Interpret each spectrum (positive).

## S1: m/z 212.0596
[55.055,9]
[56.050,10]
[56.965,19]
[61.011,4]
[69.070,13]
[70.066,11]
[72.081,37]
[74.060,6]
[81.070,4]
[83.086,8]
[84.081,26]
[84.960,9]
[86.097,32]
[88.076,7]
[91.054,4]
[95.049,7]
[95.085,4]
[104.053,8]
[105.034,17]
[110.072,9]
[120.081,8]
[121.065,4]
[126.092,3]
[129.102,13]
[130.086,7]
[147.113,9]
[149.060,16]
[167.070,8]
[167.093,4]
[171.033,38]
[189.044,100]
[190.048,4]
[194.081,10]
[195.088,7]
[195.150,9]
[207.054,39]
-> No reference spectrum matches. No formula scored well. Small ions: 120.081 C8H10N+, 88.076 C4H10NO+, 86.097 C5H12N+, 84.081 C5H10N+, 83.086 C6H11+, 74.060 C3H8NO+, 72.081 C4H10N+, 70.066 C4H8N+, 69.070 C5H9+, 56.050 C3H6N+, 55.055 C4H7+. It comes off at 0.8 min.

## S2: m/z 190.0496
[56.965,5]
[57.070,1]
[59.050,2]
[70.066,1]
[72.081,7]
[74.060,2]
[84.081,5]
[84.960,6]
[86.097,6]
[88.953,1]
[97.065,2]
[99.045,6]
[102.971,1]
[105.963,3]
[111.044,4]
[116.966,8]
[118.087,3]
[121.966,2]
[125.060,6]
[128.070,2]
[129.102,5]
[132.102,4]
[139.982,16]
[143.118,2]
[143.997,2]
[144.045,2]
[145.102,2]
[146.060,3]
[153.054,2]
[162.055,100] [C9H8NO2+ loss of CO]
[163.028,1]
[163.059,11]
[167.055,2]
[167.977,28]
[171.033,6]
[190.050,69] [C10H8NO3+ precursor]
-> Likely Kynurenic acid, O=C(O)c1cc(=O)c2ccccc2[nH]1 (C10H7NO3, [M+H]+). Class: Quinolines and derivatives. It comes off at 0.9 min.
Possible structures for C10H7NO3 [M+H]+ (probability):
  Kynurenic acid, O=C(O)c1cc(=O)c2ccccc2[nH]1, p=0.80
  not listed, p=0.20

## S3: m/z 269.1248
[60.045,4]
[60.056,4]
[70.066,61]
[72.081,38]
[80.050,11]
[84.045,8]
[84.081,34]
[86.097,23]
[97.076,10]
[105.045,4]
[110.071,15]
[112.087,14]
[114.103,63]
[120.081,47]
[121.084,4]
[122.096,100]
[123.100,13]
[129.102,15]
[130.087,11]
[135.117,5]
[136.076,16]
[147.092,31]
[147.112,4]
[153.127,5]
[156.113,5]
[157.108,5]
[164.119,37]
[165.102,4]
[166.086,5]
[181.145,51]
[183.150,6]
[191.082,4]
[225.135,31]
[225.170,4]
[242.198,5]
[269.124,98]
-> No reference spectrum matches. Formula candidates: C11H17N4O4+, score 0.36. Neutral losses: CO2 to 225.135. Small ions: 147.092 C9H11N2+, 122.096 C8H12N+, 120.081 C8H10N+, 97.076 C5H9N2+, 86.097 C5H12N+, 84.081 C5H10N+, 84.045 C4H6NO+, 80.050 C5H6N+, 72.081 C4H10N+, 70.066 C4H8N+. It comes off at 0.9 min.

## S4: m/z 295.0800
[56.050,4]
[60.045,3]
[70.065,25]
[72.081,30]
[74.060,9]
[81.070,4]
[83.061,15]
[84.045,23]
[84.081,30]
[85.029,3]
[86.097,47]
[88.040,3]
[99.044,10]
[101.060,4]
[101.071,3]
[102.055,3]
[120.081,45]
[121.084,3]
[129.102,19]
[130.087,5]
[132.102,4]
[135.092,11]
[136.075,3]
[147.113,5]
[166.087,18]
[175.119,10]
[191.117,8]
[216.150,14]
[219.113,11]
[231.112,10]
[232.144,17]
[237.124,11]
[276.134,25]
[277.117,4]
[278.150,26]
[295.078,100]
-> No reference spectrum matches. No formula scored well. Small ions: 120.081 C8H10N+, 102.055 C4H8NO2+, 101.071 C4H9N2O+, 88.040 C3H6NO2+, 86.097 C5H12N+, 85.029 C4H5O2+, 84.081 C5H10N+, 84.045 C4H6NO+, 83.061 C4H7N2+, 81.070 C6H9+, 74.060 C3H8NO+, 72.081 C4H10N+, 70.065 C4H8N+, 60.045 C2H6NO+, 56.050 C3H6N+. It comes off at 0.9 min.

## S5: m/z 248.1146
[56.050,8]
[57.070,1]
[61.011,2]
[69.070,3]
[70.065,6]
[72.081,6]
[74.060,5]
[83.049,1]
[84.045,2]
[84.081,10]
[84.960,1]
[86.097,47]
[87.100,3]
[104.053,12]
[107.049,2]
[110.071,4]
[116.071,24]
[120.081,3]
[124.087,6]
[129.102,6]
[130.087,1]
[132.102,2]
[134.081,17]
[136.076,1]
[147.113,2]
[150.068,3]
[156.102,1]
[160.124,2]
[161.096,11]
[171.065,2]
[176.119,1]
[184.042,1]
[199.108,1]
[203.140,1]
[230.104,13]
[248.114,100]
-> C11H14N5O2+; most likely C11H13N5O2 as [M+H]+. No structure assigned. It comes off at 0.9 min.

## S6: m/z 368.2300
[51.957,3]
[60.045,22] [C2H6NO+]
[61.064,3]
[70.066,19] [C4H8N+]
[72.081,26] [C4H10N+]
[74.060,4] [C3H8NO+]
[84.045,4] [C4H6NO+]
[84.081,7] [C5H10N+]
[86.096,19] [C5H12N+]
[90.977,5]
[110.071,100] [C5H8N3+]
[111.075,4]
[120.081,8] [C8H10N+]
[122.071,4] [C6H8N3+]
[129.102,7] [C6H13N2O+]
[138.066,5] [C6H8N3O+]
[144.081,3]
[164.118,16] [C9H14N3+]
[164.855,3]
[173.129,4]
[202.083,7] [C7H12N3O4+ loss of C10H18N2]
[209.140,66] [C10H17N4O+ loss of C7H13NO3]
[221.128,4]
[237.135,53] [C11H17N4O2+ loss of C6H13NO2]
[238.138,4]
[241.075,17]
[259.086,3]
[304.128,4]
[323.047,19]
[368.230,19] [C17H30N5O4+ precursor]
-> C17H30N5O4+; most likely C17H29N5O4 as [M+H]+. No structure assigned. It comes off at 0.9 min.
Possible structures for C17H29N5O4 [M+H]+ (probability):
  CCC(C)C(NC(=O)C(NC(=O)C(N)Cc1cnc[nH]1)C(C)C)C(=O)O, p=0.17
  CC(C)CC(NC(=O)C(NC(=O)C(N)Cc1cnc[nH]1)C(C)C)C(=O)O, p=0.06
  not listed, p=0.77

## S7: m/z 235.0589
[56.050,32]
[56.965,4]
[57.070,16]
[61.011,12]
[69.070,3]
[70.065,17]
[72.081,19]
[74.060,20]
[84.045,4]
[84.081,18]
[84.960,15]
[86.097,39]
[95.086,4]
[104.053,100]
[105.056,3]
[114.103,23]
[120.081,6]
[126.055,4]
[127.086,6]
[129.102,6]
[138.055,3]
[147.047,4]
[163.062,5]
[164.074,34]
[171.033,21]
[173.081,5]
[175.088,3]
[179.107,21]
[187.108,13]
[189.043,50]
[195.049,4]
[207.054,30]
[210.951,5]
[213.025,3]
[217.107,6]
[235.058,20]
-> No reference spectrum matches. No formula scored well. Small ions: 86.097 C5H12N+, 84.081 C5H10N+, 74.060 C3H8NO+, 72.081 C4H10N+, 70.065 C4H8N+, 57.070 C4H9+, 56.050 C3H6N+. It comes off at 0.9 min.

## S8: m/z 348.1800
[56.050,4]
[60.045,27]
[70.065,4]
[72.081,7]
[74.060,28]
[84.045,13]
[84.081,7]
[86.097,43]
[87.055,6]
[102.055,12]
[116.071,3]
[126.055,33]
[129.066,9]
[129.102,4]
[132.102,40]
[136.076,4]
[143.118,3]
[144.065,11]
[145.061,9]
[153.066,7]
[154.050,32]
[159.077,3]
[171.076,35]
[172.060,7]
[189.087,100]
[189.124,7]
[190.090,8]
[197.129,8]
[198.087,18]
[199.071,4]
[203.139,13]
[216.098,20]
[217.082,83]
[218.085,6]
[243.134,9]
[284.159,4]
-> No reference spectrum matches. No formula scored well. Small ions: 144.065 C6H10NO3+, 102.055 C4H8NO2+, 87.055 C3H7N2O+, 86.097 C5H12N+, 84.081 C5H10N+, 84.045 C4H6NO+, 74.060 C3H8NO+, 72.081 C4H10N+, 60.045 C2H6NO+. It comes off at 0.9 min.

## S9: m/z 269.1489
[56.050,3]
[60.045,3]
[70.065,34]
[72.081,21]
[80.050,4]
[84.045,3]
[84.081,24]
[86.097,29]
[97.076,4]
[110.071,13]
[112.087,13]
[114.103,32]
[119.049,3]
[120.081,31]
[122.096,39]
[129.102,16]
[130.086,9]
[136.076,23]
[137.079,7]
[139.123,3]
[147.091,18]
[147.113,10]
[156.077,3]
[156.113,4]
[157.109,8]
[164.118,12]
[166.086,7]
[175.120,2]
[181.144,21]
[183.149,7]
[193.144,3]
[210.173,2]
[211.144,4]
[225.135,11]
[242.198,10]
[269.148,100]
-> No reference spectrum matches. No formula scored well. Neutral losses: C3H2O3 to 183.149. Small ions: 147.091 C9H11N2+, 139.123 C8H15N2+, 122.096 C8H12N+, 120.081 C8H10N+, 97.076 C5H9N2+, 86.097 C5H12N+, 84.081 C5H10N+, 84.045 C4H6NO+, 80.050 C5H6N+, 72.081 C4H10N+, 70.065 C4H8N+, 60.045 C2H6NO+, 56.050 C3H6N+. It comes off at 0.9 min.

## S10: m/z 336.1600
[56.050,2]
[60.045,4] [C2H6NO+]
[61.029,1]
[69.034,2]
[70.065,9] [C4H8N+]
[72.081,26] [C4H10N+]
[74.060,2]
[80.930,1]
[84.044,2]
[84.081,7] [C5H10N+]
[86.096,16] [C5H12N+]
[87.055,9] [C3H7N2O+]
[99.044,6] [C5H7O2+]
[102.055,1]
[104.053,6] [C4H10NS+]
[110.071,1]
[111.044,1]
[114.091,5] [C6H12NO+]
[116.071,2]
[120.081,8] [C8H10N+]
[127.050,2]
[128.071,1]
[129.102,5] [C6H13N2O+]
[130.087,1]
[133.032,5] [C5H9O2S+]
[150.059,21] [C5H12NO2S+ loss of C8H14N2O3]
[155.045,2]
[159.113,100] [C7H15N2O2+ loss of C6H11NO3S]
[160.116,7]
[166.086,2]
[169.132,1]
[172.071,1]
[175.118,1]
[187.108,21] [C8H15N2O3+ loss of C5H11NO2S]
[261.054,2]
[274.118,2]
-> [M+H]+ of C13H25N3O5S; a weak lead is Ser-Val-Met, CSCCC(NC(=O)C(NC(=O)C(N)CO)C(C)C)C(=O)O or something close to it. Class: Carboxylic acids and derivatives. It comes off at 0.9 min.
Possible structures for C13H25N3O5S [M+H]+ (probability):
  Ser-Val-Met, CSCCC(NC(=O)C(NC(=O)C(N)CO)C(C)C)C(=O)O, p=0.63
  not listed, p=0.37

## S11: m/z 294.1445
[56.050,6] [C3H6N+]
[69.070,2]
[70.065,19] [C4H8N+]
[72.081,21] [C4H10N+]
[74.060,3]
[83.061,60] [C4H7N2+]
[84.045,51] [C4H6NO+]
[84.081,15] [C5H10N+]
[86.097,33] [C5H12N+]
[88.039,2]
[99.044,2]
[101.071,15] [C4H9N2O+ loss of C10H11NO3]
[102.055,2]
[120.081,100] [C8H10N+ loss of C6H10N2O4]
[121.084,9]
[127.087,2]
[129.102,12] [C6H13N2O+ loss of C8H7NO3]
[130.086,2]
[143.119,2]
[147.113,3]
[157.134,2]
[166.086,68] [C9H12NO2+ loss of C5H8N2O2]
[167.090,3]
[175.119,2]
[186.091,6] [C12H12NO+ loss of C2H8N2O3]
[191.118,5] [C11H15N2O+ loss of C3H5NO3]
[230.129,14] [C13H16N3O+ loss of CH2O2 + H2O]
[231.113,39] [C13H15N2O2+ loss of CH5NO2]
[232.096,3]
[232.117,7]
[259.108,3]
[276.134,92] [C14H18N3O3+ loss of H2O]
[277.114,28]
[277.142,9]
[278.121,7]
[294.142,5] [C14H20N3O4+ precursor]
-> [M+H]+ of C14H19N3O4; a weak lead is Gln-Phe, NC(=O)CCC(N)C(=O)NC(Cc1ccccc1)C(=O)O or something close to it. Class: Carboxylic acids and derivatives. It comes off at 0.9 min.
Possible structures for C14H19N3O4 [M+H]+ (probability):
  Gln-Phe, NC(=O)CCC(N)C(=O)NC(Cc1ccccc1)C(=O)O, p=0.67
  not listed, p=0.33

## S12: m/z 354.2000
[60.045,4] [C2H6NO+]
[70.065,19] [C4H8N+]
[72.081,22] [C4H10N+]
[73.047,4]
[74.060,6] [C3H8NO+]
[84.081,39] [C5H10N+]
[86.097,17] [C5H12N+]
[91.058,10]
[99.044,27] [C5H7O2+]
[110.071,9] [C5H8N3+]
[114.926,4]
[120.081,37] [C8H10N+]
[129.102,10] [C6H13N2O+]
[130.086,5] [C6H12NO2+]
[136.076,19] [C8H10NO+]
[175.120,5] [C9H16N2Na+ loss of C6H13NO5]
[193.109,8] [C8H17O5+ loss of C7H12N3Na]
[207.113,35]
[208.061,7]
[240.096,16] [C8H15N3NaO4+ loss of C7H14O]
[266.184,86] [C12H25N3NaO2+ loss of C3H4O3]
[267.188,10]
[285.010,6]
[354.201,100] [C15H29N3NaO5+ precursor]
-> C15H29N3NaO5+; most likely C15H29N3O5 as [M+Na]+. No structure assigned. This ion alone may not settle the call. It comes off at 0.9 min.

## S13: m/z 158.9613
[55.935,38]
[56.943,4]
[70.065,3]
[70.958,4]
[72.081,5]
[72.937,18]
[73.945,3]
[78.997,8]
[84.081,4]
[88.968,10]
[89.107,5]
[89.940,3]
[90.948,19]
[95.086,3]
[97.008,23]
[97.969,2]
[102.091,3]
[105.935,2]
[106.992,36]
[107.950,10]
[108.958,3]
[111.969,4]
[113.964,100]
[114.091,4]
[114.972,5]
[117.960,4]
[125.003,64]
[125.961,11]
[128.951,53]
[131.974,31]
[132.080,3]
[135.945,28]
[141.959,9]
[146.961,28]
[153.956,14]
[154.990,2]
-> Likely inorganic or metal-containing ion. It comes off at 0.9 min.

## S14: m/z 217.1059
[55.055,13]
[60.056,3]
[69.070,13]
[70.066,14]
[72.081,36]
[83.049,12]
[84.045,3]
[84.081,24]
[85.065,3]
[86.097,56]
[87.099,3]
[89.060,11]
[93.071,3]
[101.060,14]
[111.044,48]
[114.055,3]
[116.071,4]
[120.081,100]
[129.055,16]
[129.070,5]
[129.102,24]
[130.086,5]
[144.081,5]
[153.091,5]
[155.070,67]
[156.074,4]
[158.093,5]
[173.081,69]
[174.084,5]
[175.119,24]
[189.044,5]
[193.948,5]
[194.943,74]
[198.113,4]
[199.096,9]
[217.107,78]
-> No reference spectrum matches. No formula scored well. Small ions: 120.081 C8H10N+, 89.060 C4H9O2+, 86.097 C5H12N+, 84.081 C5H10N+, 72.081 C4H10N+, 70.066 C4H8N+, 69.070 C5H9+, 55.055 C4H7+. It comes off at 1.0 min.

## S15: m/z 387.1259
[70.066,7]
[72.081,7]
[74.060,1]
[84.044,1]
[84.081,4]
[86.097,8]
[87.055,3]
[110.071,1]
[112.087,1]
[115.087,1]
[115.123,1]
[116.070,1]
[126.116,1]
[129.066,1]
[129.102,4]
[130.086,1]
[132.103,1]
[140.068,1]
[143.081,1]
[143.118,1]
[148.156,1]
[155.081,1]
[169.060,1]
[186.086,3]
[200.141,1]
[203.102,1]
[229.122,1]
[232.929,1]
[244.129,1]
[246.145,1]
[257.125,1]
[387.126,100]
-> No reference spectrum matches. Formula candidates: C13H19N6O8+, score 0.12. Small ions: 148.156 C5H18N5+, 132.103 C6H14NO2+, 116.070 C5H10NO2+, 115.123 C6H15N2+, 115.087 C5H11N2O+, 87.055 C3H7N2O+, 86.097 C5H12N+, 84.081 C5H10N+, 84.044 C4H6NO+, 74.060 C3H8NO+, 72.081 C4H10N+, 70.066 C4H8N+. It comes off at 1.0 min.

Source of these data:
Organism: Rattus norvegicus
MS platform: Q Exactive
Material: feces
Project: ONR RatStudy
